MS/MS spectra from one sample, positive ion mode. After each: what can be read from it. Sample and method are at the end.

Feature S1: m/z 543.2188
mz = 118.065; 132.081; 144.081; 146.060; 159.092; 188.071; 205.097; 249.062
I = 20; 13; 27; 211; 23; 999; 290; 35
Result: Formula candidates: C24H35N2O12+ 0.44. RT 1.9 min.

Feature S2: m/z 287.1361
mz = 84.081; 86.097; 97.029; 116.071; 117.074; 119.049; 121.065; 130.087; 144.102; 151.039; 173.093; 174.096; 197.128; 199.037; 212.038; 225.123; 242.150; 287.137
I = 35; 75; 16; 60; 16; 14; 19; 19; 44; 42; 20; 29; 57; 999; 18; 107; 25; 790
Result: Ion formula probably C14H20N2NaO3+. RT 2.4 min.
Peaks:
- 86.097 C5H12N+
- 116.071 C5H10NO2+ (loss of C9H10NNaO)
- 144.102 C7H14NO2+ (loss of C7H6NNaO)
- 151.039 C8H7O3+ (loss of C6H13N2Na)
- 197.128 C10H17N2O2+ (loss of C4H3NaO)
- 199.037 C10H8NaO3+ (loss of C4H12N2)
- 225.123 C11H17N2O3+ (loss of C3H3Na)
- 287.137 C14H20N2NaO3+ (precursor)
Possible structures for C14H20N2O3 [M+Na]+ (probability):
- Propacetamol, CCN(CC)CC(=O)Oc1ccc(NC(C)=O)cc1: 0.26
- other: 0.74

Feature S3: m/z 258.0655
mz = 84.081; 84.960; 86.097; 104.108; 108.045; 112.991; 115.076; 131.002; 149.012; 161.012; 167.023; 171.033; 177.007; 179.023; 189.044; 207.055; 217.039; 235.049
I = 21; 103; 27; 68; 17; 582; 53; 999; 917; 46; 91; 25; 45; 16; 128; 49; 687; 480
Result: Fragments with one fitting formula: 115.076 C6H11O2+, 104.108 C5H14NO+. Formula candidates: C7H18NO5P2+ 0.11. RT 2.4 min.

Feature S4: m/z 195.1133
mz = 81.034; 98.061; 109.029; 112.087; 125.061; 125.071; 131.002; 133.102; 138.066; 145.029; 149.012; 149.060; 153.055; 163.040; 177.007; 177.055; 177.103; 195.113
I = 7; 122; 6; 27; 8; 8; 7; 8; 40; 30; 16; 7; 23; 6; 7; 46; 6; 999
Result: Ion formula probably C10H15N2O2+. RT 1.8 min.

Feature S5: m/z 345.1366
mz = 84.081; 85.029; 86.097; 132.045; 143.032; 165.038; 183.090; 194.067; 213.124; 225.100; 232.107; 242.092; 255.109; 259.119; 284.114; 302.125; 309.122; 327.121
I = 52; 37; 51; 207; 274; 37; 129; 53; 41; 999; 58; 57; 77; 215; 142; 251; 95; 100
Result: Fragments with one fitting formula: 86.097 C5H12N+, 84.081 C5H10N+. RT 2.2 min.

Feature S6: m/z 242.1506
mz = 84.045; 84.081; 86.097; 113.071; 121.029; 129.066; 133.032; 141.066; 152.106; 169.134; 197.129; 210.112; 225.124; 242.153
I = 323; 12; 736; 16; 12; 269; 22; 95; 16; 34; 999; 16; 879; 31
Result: Tentatively CC(C)CC1NC(=O)C(CCC(N)=O)NC1=O or a related isomer (C11H19N3O3, [M+H]+). RT 2.3 min.
Peaks:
- 84.045 C4H6NO+ (loss of C7H14N2O2)
- 86.097 C5H12N+ (loss of C6H8N2O3)
- 129.066 C5H9N2O2+ (loss of C6H11NO)
- 141.066 C6H9N2O2+ (loss of C5H11NO)
- 197.129 C10H17N2O2+ (loss of CH3NO)
- 225.124 C11H17N2O3+ (loss of NH3)
- 242.153 C11H20N3O3+ (precursor)
Possible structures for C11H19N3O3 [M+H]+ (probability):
- CC(C)CC1NC(=O)C(CCC(N)=O)NC1=O: 0.64
- 3-(5-butan-2-yl-3,6-dioxopiperazin-2-yl)propanamide, CCC(C)C1NC(=O)C(CCC(N)=O)NC1=O (in silico): 0.03
- other: 0.33

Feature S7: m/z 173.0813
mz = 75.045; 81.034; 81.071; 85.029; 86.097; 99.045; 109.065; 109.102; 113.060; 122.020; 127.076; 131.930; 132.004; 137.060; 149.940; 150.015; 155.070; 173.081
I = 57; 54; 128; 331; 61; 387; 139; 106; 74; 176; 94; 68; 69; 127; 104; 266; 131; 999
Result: Neutral losses: H2O to 155.070, 2 H2O to 137.060, CH2O2 to 127.076, CH2O2 + H2O to 109.065. Fragments with one fitting formula: 127.076 C7H11O2+, 113.060 C6H9O2+, 109.065 C7H9O+, 99.045 C5H7O2+, 85.029 C4H5O2+, 81.071 C6H9+, 81.034 C5H5O+, 75.045 C3H7O2+. RT 1.7 min.

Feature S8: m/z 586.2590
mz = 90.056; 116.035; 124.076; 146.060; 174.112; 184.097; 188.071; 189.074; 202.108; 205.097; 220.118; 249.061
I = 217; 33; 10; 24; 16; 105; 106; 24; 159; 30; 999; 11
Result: Fragments with one fitting formula: 90.056 C3H8NO2+. RT 2.1 min.

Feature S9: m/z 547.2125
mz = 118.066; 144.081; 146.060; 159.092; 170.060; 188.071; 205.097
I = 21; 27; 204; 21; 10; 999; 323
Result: Formula candidates: C23H35N2O13+ 0.28. RT 2.0 min.

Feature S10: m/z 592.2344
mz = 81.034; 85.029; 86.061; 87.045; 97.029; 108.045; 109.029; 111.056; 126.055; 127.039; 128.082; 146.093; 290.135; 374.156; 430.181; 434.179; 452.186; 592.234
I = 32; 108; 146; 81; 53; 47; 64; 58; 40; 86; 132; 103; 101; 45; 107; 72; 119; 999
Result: Ion C24H38N3O14+, likely [M+H]+ of C24H37N3O14; structure open. RT 2.5 min.
Peaks:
- 81.034 C5H5O+
- 85.029 C4H5O2+
- 86.061 C4H8NO+
- 87.045 C4H7O2+
- 97.029 C5H5O2+
- 108.045 C6H6NO+
- 109.029 C6H5O2+
- 111.056 C5H7N2O+
- 126.055 C6H8NO2+
- 127.039 C6H7O3+
- 128.082 C5H10N3O+
- 146.093 C5H12N3O2+
- 290.135 C11H20N3O6+
- 374.156 C15H24N3O8+
- 430.181 C18H28N3O9+ (loss of C6H10O5)
- 434.179 C17H28N3O10+ (loss of C7H10O4)
- 592.234 C24H38N3O14+ (precursor)

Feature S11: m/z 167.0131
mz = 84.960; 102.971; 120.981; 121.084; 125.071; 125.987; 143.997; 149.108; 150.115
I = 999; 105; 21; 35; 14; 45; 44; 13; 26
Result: Reads as inorganic or metal-containing ion. RT 2.3 min.

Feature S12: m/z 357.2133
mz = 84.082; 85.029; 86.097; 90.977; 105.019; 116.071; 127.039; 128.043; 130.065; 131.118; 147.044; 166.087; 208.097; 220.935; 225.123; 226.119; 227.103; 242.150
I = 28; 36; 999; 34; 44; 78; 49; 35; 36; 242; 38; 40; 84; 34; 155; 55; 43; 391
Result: Tentatively Ile-Gln-Pro, CCC(C)C(N)C(=O)NC(CCC(N)=O)C(=O)N1CCCC1C(=O)O or a related isomer (C16H28N4O5, [M+H]+). Class: Carboxylic acids and derivatives. RT 2.2 min.
Peaks:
- 86.097 C5H12N+
- 105.019 C3H5O4+
- 116.071 C5H10NO2+
- 127.039 C6H7O3+
- 131.118 C6H15N2O+
- 208.097 C11H14NO3+ (loss of C5H15N3O2)
- 225.123 C11H17N2O3+ (loss of C5H12N2O2)
- 226.119 C10H16N3O3+ (loss of C6H13NO2)
- 227.103 C10H15N2O4+ (loss of C6H14N2O)
- 242.150 C11H20N3O3+ (loss of C5H9NO2)

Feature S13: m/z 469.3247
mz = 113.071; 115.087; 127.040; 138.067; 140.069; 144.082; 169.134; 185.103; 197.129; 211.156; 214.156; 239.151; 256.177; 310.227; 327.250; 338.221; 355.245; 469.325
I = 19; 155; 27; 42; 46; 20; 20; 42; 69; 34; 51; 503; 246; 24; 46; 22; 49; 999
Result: Fragments with one fitting formula: 127.040 C6H7O3+, 115.087 C5H11N2O+. RT 2.2 min.

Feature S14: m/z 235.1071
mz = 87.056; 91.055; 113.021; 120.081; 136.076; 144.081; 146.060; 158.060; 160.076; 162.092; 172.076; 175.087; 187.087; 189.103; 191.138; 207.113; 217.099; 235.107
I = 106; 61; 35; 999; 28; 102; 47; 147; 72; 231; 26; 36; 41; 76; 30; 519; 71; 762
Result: Tentatively CYCLO(-PHE-SER), O=C1NC(Cc2ccccc2)C(=O)NC1CO or a related isomer (C12H14N2O3, [M+H]+). Class: Carboxylic acids and derivatives. RT 2.2 min.
Peaks:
- 87.056 C3H7N2O+ (loss of C9H8O2)
- 91.055 C7H7+ (loss of C5H8N2O3)
- 120.081 C8H10N+ (loss of C4H5NO3)
- 144.081 C10H10N+ (loss of C2H5NO3)
- 146.060 C9H8NO+ (loss of C3H7NO2)
- 158.060 C10H8NO+ (loss of C2H7NO2)
- 160.076 C10H10NO+ (loss of C2H5NO2)
- 162.092 C10H12NO+ (loss of C2H3NO2)
- 187.087 C11H11N2O+ (loss of CH4O2)
- 189.103 C11H13N2O+ (loss of CH2O2)
- 207.113 C11H15N2O2+ (loss of CO)
- 235.107 C12H15N2O3+ (precursor)
Possible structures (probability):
- CYCLO(-PHE-SER), O=C1NC(Cc2ccccc2)C(=O)NC1CO as [M+H]+: 0.60
- Ser-phe, NC(CO)C(=O)NC(Cc1ccccc1)C(=O)O as [M+H-H2O]+: 0.06
- other: 0.34

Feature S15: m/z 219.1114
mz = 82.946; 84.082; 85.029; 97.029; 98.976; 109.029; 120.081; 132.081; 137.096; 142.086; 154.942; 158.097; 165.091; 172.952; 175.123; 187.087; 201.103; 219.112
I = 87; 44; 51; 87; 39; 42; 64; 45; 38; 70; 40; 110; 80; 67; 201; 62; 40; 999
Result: Ion formula probably C10H16N2NaO2+. Another ion of the same compound would help confirm this. RT 1.8 min.
Peaks:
- 84.082 C5H10N+ (loss of C5H6NNaO2)
- 85.029 C4H5O2+ (loss of C6H11N2Na)
- 97.029 C5H5O2+ (loss of C5H11N2Na)
- 109.029 C6H5O2+ (loss of C4H11N2Na)
- 120.081 C8H10N+ (loss of C2H6NNaO2)
- 132.081 C9H10N+ (loss of CH6NNaO2)
- 137.096 C9H13O+ (loss of CH3N2NaO)
- 142.086 C7H12NO2+ (loss of C3H4NNa)
- 165.091 C10H13O2+ (loss of H3N2Na)
- 219.112 C10H16N2NaO2+ (precursor)

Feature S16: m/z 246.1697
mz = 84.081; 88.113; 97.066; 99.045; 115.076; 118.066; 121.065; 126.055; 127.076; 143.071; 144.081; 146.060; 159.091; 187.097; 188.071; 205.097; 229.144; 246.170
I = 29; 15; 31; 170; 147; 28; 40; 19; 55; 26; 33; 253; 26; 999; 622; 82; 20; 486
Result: Ion formula probably C12H24NO4+. RT 2.1 min.
Peaks:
- 99.045 C5H7O2+ (loss of C7H17NO2)
- 115.076 C6H11O2+ (loss of C6H13NO2)
- 121.065 C8H9O+ (loss of C4H15NO3)
- 127.076 C7H11O2+ (loss of C5H13NO2)
- 187.097 C9H15O4+ (loss of C3H9N)
- 246.170 C12H24NO4+ (precursor)

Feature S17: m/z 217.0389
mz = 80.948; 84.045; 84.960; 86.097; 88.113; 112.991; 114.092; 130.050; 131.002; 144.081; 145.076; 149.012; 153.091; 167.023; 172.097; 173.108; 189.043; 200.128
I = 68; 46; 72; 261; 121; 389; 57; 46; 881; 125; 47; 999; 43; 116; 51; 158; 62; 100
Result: Unknown. RT 2.4 min.

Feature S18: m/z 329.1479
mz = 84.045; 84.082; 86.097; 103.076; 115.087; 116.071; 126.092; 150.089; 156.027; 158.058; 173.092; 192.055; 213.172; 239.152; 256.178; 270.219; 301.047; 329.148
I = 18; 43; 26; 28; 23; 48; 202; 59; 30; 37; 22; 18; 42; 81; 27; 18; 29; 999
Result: Ion formula probably C16H22N2NaO4+. RT 1.8 min.
Peaks:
- 84.045 C4H6NO+
- 84.082 C5H10N+
- 86.097 C5H12N+
- 103.076 C5H11O2+
- 115.087 C5H11N2O+
- 116.071 C5H10NO2+
- 126.092 C7H12NO+
- 150.089 C7H13NNaO+ (loss of C9H9NO3)
- 156.027 C4H7NNaO4+ (loss of C12H15N)
- 158.058 C8H9NNaO+ (loss of C8H13NO3)
- 173.092 C7H13N2O3+ (loss of C9H9NaO)
- 239.152 C14H20N2Na+ (loss of C2H2O4)
- 329.148 C16H22N2NaO4+ (precursor)

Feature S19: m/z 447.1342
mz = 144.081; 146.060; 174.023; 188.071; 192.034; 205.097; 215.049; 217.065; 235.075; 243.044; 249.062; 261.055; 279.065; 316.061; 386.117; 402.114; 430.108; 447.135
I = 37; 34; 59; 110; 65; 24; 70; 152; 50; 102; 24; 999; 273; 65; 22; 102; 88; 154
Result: Neutral losses: CH3NO to 402.114. Formula candidates: C20H23N4O6S+ 0.84. If right, neutral C20H22N4O6S, [M+H]+. If C20H23N4O6S+: peaks explained: 430.108 C20H20N3O6S+, 402.114 C19H20N3O5S+, 192.034 C6H10NO4S+, 188.071 C11H10NO2+, 174.023 C6H8NO3S+. RT 1.9 min.

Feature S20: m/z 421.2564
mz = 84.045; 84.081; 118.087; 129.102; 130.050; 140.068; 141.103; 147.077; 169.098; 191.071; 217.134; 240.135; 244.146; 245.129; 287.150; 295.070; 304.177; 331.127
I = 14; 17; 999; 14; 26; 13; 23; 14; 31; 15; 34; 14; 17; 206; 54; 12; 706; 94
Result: Ion formula probably C20H33N6O4+. The call may need more than this one scan. RT 2.2 min.
Peaks:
- 118.087 C5H12NO2+
- 245.129 C14H17N2O2+ (loss of C6H16N4O2)
- 287.150 C15H19N4O2+ (loss of C5H14N2O2)
- 304.177 C15H22N5O2+ (loss of C5H11NO2)
Possible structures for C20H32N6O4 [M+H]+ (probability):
- Arg-Val-Phe, CC(C)C(NC(=O)C(N)CCCN=C(N)N)C(=O)NC(Cc1ccccc1)C(=O)O: 0.26
- other: 0.74

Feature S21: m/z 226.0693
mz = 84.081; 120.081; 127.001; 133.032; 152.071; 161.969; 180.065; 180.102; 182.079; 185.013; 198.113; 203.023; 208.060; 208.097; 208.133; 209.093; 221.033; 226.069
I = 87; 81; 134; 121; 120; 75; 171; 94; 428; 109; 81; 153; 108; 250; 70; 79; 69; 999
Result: Ion formula probably C8H13NNaO5+. Another ion of the same compound would help confirm this. RT 1.7 min.

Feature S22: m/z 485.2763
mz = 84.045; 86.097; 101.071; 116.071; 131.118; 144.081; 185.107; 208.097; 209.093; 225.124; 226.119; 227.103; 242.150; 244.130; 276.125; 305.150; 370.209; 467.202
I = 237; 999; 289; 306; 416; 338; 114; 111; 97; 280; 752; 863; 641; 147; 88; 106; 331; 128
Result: Fragments with one fitting formula: 144.081 C10H10N+, 116.071 C5H10NO2+, 101.071 C4H9N2O+, 86.097 C5H12N+, 84.045 C4H6NO+. Formula candidates: C26H37N4O5+ 0.15. RT 2.5 min.

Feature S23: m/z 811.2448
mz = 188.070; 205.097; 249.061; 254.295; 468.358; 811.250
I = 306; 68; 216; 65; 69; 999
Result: Ion formula probably C31H48NaO23+. Another ion of the same compound would help confirm this. RT 2.1 min.

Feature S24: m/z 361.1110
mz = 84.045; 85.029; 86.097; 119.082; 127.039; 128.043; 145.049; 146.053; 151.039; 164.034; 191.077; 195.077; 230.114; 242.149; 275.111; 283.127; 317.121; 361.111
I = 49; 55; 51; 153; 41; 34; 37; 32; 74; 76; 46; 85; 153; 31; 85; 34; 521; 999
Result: Ion formula probably C13H22NaO10+. RT 2.2 min.
Peaks:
- 85.029 C4H5O2+
- 127.039 C6H7O3+
- 145.049 C6H9O4+
- 151.039 C8H7O3+
- 275.111 C10H20NaO7+ (loss of C3H2O3)
- 317.121 C12H22NaO8+ (loss of CO2)
- 361.111 C13H22NaO10+ (precursor)

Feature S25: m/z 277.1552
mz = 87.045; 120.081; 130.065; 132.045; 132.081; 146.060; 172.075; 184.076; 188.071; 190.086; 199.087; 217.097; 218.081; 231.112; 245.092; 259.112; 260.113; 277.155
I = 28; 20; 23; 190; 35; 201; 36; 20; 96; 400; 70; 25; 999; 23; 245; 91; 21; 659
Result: Ion formula probably C15H21N2O3+. RT 2.4 min.
Peaks:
- 132.045 C8H6NO+ (loss of C7H15NO2)
- 146.060 C9H8NO+ (loss of C6H13NO2)
- 188.071 C11H10NO2+ (loss of C4H11NO)
- 190.086 C11H12NO2+ (loss of C4H9NO)
- 199.087 C12H11N2O+ (loss of C3H10O2)
- 218.081 C12H12NO3+ (loss of C3H9N)
- 277.155 C15H21N2O3+ (precursor)
Possible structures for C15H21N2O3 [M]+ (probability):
- C[N+](C)(C)CCOC(=O)CC1C(=O)Nc2ccccc21 (in silico): 0.13
- other: 0.87

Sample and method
Sample origin: Mus musculus
MS platform: Q Exactive
Preparation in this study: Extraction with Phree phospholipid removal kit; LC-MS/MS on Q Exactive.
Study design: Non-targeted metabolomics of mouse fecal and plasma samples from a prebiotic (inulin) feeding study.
This injection: extract: Phree phospholipid removal kit; treatment: inulin prebiotic
Study: Plasma and Fecal Samples
Keywords: metabolomics, plasma
